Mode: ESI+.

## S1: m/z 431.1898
w (<8%)	133.065 [C9H9O+]	119.085 [C9H11+]	345.152 [C16H25O8+ loss of C4H6O2]
m (8-33%)	241.107 [C12H17O5+]	259.117 [C12H19O6+]	87.044 [C4H7O2+]	173.081 [C8H13O4+]	156.073
s (>33%)	155.070 [C8H11O3+]	69.033 [C4H5O+]
Call: [M+H]+ of C20H30O10; best candidate, uncertain: CC1CC(=O)OC(C)CC(=O)OC(C)CC(=O)OC(C)CC(=O)OC(C)CC(=O)O1. Retention time: 584 s.
Possible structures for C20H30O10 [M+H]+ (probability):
CC1CC(=O)OC(C)CC(=O)OC(C)CC(=O)OC(C)CC(=O)OC(C)CC(=O)O1, p=56%
none of these, p=44%

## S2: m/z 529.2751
w (<8%)	133.065 [C9H9O+]	299.109 [C12H20NaO7+]	111.042 [C4H8NaO2+]	195.061	213.073 [C8H14NaO5+]	127.036 [C4H8NaO3+]	263.129 [C15H19O4+]	337.161 [C16H26NaO6+]
m (8-33%)	527.244
s (>33%)	529.276 [precursor]	119.085 [C9H11+]
Call: Best ion formula, uncertain: C28H42NaO8+. Retention time: 611 s.

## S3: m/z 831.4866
w (<8%)	87.044 [C4H7O2+]	221.138	131.085 [C10H11+]	727.426 [C38H63O13+]	226.130	373.216 [C26H29O2+]	265.164 [C12H25O6+]	149.096 [C10H13O+]	309.191 [C14H29O7+]
m (8-33%)	225.127 [C16H17O+]	147.081 [C10H11O+]	177.112	121.065 [C8H9O+]	106.073
s (>33%)	105.070 [C8H9+]	831.486 [precursor]	89.060	133.085
Call: Best ion formula, uncertain: C46H71O13+. This ion alone may not settle the call. Retention time: 739 s.

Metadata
Organism: Burkholderia cenocepacia
Mass spectrometer: impact II
Run details: extract: C18 SPE; strain: K56-2; medium: M9 minimal medium; method: positive mode, impact II; genotype: wild type
Study: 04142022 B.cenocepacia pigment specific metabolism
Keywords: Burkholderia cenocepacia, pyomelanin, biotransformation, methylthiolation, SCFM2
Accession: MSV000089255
